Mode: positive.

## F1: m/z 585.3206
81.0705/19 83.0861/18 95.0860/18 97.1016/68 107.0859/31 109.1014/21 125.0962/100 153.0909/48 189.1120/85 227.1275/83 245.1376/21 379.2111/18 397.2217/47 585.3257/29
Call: Formula candidates: C37H45O6+ 0.78. Under C37H45O6+: assigned ions: 379.2111 C21H31O6+, 245.1376 C12H21O5+, 227.1275 C12H19O4+, 189.1120 C9H17O4+, 109.1014 C8H13+, 107.0859 C8H11+, 97.1016 C7H13+, 95.0860 C7H11+, 83.0861 C6H11+, 81.0705 C6H9+. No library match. tR 4.9 min.

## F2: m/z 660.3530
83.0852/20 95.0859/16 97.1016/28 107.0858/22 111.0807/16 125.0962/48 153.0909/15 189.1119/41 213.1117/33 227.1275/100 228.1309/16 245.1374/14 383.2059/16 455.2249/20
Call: By mass alone: 111.0807 C7H11O+, 107.0858 C8H11+, 97.1016 C7H13+, 95.0859 C7H11+, 83.0852 C6H11+. No formula scored well. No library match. tR 4.9 min.

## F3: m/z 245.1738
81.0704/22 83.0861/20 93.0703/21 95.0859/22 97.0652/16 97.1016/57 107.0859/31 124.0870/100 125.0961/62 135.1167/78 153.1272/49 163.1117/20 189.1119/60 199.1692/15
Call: C13H25O4+; most likely C13H24O4 as [M+H]+. No structure assigned. (p = 0.95). tR 4.8 min.
Peak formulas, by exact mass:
m/z 81.0704 C6H9+
m/z 83.0861 C6H11+
m/z 93.0703 C7H9+
m/z 95.0859 C7H11+
m/z 97.0652 C6H9O+
m/z 97.1016 C7H13+
m/z 107.0859 C8H11+
m/z 135.1167 C10H15+
m/z 153.1272 C10H17O+
m/z 163.1117 C11H15O+
m/z 189.1119 C9H17O4+
m/z 199.1692 C12H23O2+

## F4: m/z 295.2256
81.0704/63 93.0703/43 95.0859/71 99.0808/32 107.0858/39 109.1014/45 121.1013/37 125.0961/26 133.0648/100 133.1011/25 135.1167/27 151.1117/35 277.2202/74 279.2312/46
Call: By mass alone: 135.1167 C10H15+, 109.1014 C8H13+, 107.0858 C8H11+, 99.0808 C6H11O+, 95.0859 C7H11+, 93.0703 C7H9+, 81.0704 C6H9+. No formula scored well. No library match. tR 4.9 min.

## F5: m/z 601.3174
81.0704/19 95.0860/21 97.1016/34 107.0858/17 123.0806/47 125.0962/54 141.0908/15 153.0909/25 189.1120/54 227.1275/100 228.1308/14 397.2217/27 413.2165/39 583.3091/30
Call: Losses from the precursor: H2O to 583.3091. By mass alone: 107.0858 C8H11+, 97.1016 C7H13+, 95.0860 C7H11+, 81.0704 C6H9+. Formula candidates: C38H41N4O3+ 0.16. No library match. tR 4.8 min.

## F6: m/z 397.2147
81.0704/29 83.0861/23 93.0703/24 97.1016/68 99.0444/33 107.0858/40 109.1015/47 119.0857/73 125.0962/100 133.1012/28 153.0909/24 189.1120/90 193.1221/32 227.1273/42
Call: By mass alone: 119.0857 C9H11+, 109.1015 C8H13+, 107.0858 C8H11+, 99.0444 C5H7O2+, 97.1016 C7H13+, 93.0703 C7H9+, 83.0861 C6H11+, 81.0704 C6H9+. Formula candidates: C20H33N2O4S+ 0.28. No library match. tR 4.9 min.

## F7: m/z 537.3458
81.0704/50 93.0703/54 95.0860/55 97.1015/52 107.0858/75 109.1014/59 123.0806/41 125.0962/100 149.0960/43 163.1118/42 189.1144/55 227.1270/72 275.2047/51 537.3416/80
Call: By mass alone: 109.1014 C8H13+, 107.0858 C8H11+, 97.1015 C7H13+, 95.0860 C7H11+, 93.0703 C7H9+, 81.0704 C6H9+. Formula candidates: C28H49N4O4S+ 0.09. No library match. tR 4.9 min.

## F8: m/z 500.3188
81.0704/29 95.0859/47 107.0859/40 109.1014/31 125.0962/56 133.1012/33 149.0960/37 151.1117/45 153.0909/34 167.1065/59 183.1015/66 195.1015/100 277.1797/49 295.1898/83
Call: Best ion formula, uncertain: C26H46NO8+. This scan alone may not settle the call. (p = 0.84). tR 4.8 min.
Peak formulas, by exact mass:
m/z 81.0704 C6H9+
m/z 95.0859 C7H11+
m/z 107.0859 C8H11+
m/z 109.1014 C8H13+
m/z 151.1117 C10H15O+
m/z 167.1065 C10H15O2+
m/z 183.1015 C10H15O3+
m/z 195.1015 C11H15O3+
m/z 277.1797 C17H25O3+
m/z 295.1898 C17H27O4+

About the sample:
Source given for the study: drinking fountain
Mass spectrometer: Q Exactive
Preparation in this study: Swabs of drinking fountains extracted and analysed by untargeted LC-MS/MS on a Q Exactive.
Material: drinking fountain swab
Setting: public drinking fountain
Study: Wide MS Course Human Habitat Group 5
